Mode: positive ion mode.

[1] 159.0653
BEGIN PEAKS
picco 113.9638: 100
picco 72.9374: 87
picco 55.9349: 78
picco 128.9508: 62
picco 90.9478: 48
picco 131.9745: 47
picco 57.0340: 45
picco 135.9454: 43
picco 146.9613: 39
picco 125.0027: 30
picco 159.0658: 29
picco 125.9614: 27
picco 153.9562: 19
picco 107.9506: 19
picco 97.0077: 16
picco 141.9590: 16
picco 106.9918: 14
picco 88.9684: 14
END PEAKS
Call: Best ion formula, uncertain: C7H11O4+. This scan alone may not settle the call. Some main peaks are unassigned, so the spectrum may be mixed. RT 0.0 min.

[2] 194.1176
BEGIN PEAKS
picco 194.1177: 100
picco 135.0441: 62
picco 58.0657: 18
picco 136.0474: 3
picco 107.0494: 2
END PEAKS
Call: Tentatively (4-carboxyphenyl)methyl-trimethylazanium, C[N+](C)(C)Cc1ccc(C(=O)O)cc1 (C11H16NO2, [M]+). Confidence 0.58. RT 0.0 min.
Candidates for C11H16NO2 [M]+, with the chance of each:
- 0.58 (4-carboxyphenyl)methyl-trimethylazanium, C[N+](C)(C)Cc1ccc(C(=O)O)cc1
- 0.06 (3-carboxyphenyl)methyl-trimethylazanium, C[N+](C)(C)Cc1cccc(C(=O)O)c1
- 0.36 none of these
Peak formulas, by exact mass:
- m/z 58.0657 C3H8N+
- m/z 135.0441 C8H7O2+ loss of C3H9N
- m/z 194.1177 C11H16NO2+ precursor

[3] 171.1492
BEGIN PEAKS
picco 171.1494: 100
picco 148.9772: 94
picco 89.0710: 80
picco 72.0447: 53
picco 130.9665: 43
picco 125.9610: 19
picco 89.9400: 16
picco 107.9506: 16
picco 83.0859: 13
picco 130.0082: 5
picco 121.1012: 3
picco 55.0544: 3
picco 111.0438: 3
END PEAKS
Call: Best ion formula, uncertain: C9H19N2O+. RT 0.1 min.

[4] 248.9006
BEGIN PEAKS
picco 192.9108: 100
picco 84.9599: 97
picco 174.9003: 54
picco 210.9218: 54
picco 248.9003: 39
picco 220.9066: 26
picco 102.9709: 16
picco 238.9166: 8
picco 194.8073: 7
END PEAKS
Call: Reads as inorganic or metal-containing ion. Confidence 0.80. RT 0.1 min.

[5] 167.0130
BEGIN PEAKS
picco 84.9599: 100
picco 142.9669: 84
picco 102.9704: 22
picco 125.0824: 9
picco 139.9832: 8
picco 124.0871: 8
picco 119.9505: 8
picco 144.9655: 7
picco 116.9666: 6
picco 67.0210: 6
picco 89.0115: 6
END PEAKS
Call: Reads as inorganic or metal-containing ion. This scan alone may not settle the call. Confidence 0.78. RT 0.1 min.

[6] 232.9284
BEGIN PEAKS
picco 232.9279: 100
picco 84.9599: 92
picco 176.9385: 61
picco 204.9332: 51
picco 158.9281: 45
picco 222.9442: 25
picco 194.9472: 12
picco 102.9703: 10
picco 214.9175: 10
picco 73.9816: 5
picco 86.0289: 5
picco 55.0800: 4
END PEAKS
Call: Reads as inorganic or metal-containing ion. Confidence 0.80. RT 0.1 min.

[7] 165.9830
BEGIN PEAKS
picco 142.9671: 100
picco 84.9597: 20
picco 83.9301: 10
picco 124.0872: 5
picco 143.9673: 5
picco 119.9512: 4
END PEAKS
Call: Reads as inorganic or metal-containing ion. Confidence 0.80. RT 0.1 min.

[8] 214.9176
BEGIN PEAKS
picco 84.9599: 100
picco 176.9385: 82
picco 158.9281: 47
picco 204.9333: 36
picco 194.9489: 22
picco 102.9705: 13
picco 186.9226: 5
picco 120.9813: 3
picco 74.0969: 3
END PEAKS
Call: Reads as inorganic or metal-containing ion. Confidence 0.80. RT 0.1 min.

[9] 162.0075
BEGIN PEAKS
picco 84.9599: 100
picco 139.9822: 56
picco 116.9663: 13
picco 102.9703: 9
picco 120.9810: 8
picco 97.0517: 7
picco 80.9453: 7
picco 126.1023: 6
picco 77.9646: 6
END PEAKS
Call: Reads as inorganic or metal-containing ion. Confidence 0.80. RT 0.1 min.

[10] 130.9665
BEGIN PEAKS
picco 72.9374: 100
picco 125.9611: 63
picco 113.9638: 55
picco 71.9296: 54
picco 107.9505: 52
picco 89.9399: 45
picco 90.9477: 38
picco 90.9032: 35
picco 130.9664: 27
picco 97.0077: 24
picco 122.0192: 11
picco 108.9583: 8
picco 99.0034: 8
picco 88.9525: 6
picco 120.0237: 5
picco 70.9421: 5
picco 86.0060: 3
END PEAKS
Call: Reads as inorganic or metal-containing ion. Confidence 0.80. RT 0.1 min.

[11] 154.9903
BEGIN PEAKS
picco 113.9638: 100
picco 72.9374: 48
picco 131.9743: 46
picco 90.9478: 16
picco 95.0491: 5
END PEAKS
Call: Reads as inorganic or metal-containing ion. Confidence 0.80. RT 0.1 min.

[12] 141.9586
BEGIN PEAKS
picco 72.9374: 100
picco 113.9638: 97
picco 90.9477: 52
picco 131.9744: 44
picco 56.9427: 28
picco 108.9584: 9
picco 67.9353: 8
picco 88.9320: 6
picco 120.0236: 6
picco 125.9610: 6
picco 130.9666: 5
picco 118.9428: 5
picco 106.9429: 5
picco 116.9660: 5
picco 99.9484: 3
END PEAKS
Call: Reads as inorganic or metal-containing ion. Confidence 0.80. RT 0.1 min.

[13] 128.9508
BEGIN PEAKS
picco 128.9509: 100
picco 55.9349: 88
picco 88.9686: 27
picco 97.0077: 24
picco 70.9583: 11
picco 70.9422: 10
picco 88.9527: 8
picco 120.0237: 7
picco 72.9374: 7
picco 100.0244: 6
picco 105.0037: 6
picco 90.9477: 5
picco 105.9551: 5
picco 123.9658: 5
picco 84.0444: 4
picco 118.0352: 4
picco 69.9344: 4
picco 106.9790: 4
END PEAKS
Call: Reads as inorganic or metal-containing ion. Confidence 0.80. RT 0.2 min.

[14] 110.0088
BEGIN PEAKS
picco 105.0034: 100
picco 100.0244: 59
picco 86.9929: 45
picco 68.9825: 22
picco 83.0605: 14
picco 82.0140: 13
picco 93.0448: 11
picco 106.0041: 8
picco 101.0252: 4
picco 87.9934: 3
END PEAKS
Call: Likely magnesium adduct ion: MgC3H4NO2+. Confidence 0.96. RT 0.2 min.

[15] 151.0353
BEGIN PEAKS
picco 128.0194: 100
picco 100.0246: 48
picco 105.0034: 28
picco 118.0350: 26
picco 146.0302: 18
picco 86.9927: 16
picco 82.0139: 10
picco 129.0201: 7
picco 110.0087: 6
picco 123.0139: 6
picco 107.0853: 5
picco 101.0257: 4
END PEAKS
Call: Likely magnesium adduct ion: MgC5H7N2O2+. Confidence 0.79. RT 0.2 min.

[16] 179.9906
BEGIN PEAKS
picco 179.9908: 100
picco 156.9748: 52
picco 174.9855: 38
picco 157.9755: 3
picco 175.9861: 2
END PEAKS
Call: Reads as inorganic or metal-containing ion. Confidence 0.80. RT 0.2 min.

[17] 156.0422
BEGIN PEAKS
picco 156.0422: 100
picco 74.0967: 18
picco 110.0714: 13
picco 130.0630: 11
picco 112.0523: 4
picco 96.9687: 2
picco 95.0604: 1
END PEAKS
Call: Reads as inorganic or metal-containing ion. This scan alone may not settle the call. Confidence 0.78. RT 0.2 min.

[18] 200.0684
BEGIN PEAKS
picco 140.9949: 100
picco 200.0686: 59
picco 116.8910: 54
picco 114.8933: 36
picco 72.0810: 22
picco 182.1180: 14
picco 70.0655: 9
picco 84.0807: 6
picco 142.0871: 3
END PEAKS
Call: Likely formula C7H15NO3 ([M+K]+, ion C7H15KNO3+). This ion alone may not settle the call. Confidence 0.82. RT 0.3 min.
Peak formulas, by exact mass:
- m/z 70.0655 C4H8N+
- m/z 72.0810 C4H10N+
- m/z 84.0807 C5H10N+
- m/z 140.9949 C4H6KO3+ loss of C3H9N
- m/z 200.0686 C7H15KNO3+ precursor

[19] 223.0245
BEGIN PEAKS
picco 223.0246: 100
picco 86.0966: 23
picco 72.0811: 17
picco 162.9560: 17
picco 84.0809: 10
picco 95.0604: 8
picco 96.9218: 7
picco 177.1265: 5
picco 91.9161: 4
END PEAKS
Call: No confident formula. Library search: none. RT 0.3 min.

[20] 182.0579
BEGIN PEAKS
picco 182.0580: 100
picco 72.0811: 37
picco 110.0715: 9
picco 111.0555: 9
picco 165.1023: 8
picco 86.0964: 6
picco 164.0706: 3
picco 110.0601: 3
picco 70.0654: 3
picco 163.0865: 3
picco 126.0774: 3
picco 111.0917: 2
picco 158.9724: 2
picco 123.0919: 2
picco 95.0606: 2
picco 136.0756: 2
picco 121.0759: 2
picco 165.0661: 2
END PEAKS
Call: Small ions: 111.0555 C5H7N2O+, 110.0715 C5H8N3+, 110.0601 C6H8NO+, 95.0606 C5H7N2+, 86.0964 C5H12N+, 72.0811 C4H10N+, 70.0654 C4H8N+. Possible markers: 110.0715 (histidine immonium), 86.0964 (leucine or isoleucine immonium). No confident formula. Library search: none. RT 0.3 min.

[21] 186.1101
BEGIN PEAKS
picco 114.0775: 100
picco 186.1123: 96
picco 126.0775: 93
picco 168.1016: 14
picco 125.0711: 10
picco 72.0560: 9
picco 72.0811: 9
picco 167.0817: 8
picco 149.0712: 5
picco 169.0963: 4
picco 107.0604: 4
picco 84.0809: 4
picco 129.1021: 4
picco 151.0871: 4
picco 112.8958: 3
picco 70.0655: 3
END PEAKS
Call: Small ions: 125.0711 C6H9N2O+, 72.0811 C4H10N+. No confident formula. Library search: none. RT 0.3 min.

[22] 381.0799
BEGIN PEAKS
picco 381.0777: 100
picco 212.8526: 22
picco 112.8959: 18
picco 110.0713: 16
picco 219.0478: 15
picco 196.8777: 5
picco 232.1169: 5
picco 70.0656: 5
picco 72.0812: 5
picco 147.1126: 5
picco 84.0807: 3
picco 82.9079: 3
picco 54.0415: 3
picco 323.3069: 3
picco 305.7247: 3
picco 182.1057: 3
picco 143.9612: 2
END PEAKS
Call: Reads as inorganic or metal-containing ion. Confidence 0.80. RT 0.3 min.

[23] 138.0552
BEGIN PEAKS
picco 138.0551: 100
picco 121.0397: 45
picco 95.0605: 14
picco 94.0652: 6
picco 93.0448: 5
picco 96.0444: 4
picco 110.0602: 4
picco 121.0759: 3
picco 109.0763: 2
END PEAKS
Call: Best ion formula, uncertain: C7H8NO2+. RT 0.3 min.

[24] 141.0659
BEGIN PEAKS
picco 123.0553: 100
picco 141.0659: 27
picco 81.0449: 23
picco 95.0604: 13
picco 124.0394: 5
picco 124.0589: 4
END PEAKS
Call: Tentatively imidazole propionate, O=C(O)CCc1c[nH]cn1 (C6H8N2O2, [M+H]+). Confidence 0.53. RT 0.3 min.
Candidates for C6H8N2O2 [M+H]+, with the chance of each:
- 0.53 imidazole propionate, O=C(O)CCc1c[nH]cn1
- 0.05 2-(1,2-dihydropyrazin-2-yl)acetic acid, O=C(O)CC1C=NC=CN1
- 0.42 none of these
Peak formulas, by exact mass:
- m/z 81.0449 C4H5N2+ loss of C2H4O2
- m/z 95.0604 C5H7N2+ loss of CH2O2
- m/z 123.0553 C6H7N2O+ loss of H2O
- m/z 124.0394 C6H6NO2+ loss of NH3
- m/z 141.0659 C6H9N2O2+ precursor

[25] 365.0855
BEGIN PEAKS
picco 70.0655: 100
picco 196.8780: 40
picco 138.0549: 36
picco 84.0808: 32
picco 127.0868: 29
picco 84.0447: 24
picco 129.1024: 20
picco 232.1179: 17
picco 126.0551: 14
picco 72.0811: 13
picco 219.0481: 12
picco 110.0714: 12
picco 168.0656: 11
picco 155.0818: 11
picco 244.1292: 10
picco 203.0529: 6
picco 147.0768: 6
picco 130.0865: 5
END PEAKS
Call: Small ions: 168.0656 C8H10NO3+, 155.0818 C7H11N2O2+, 147.0768 C5H11N2O3+, 138.0549 C7H8NO2+, 130.0865 C6H12NO2+, 129.1024 C6H13N2O+, 127.0868 C6H11N2O+, 126.0551 C6H8NO2+, 110.0714 C5H8N3+, 84.0808 C5H10N+, 84.0447 C4H6NO+, 72.0811 C4H10N+, 70.0655 C4H8N+. Possible markers: 84.0808 (lysine or pipecolate immonium), 84.0447 (glutamate or glutamine fragment), 70.0655 (proline immonium). No confident formula. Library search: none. RT 0.3 min.

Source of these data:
Organism: Homo sapiens
Instrument: Q Exactive
Preparation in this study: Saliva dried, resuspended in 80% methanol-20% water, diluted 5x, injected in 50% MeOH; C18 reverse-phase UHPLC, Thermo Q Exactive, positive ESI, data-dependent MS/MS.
This injection: time: 16:00 h; material: saliva; extract: 80% methanol
Data set: SEED - Saliva Dataset
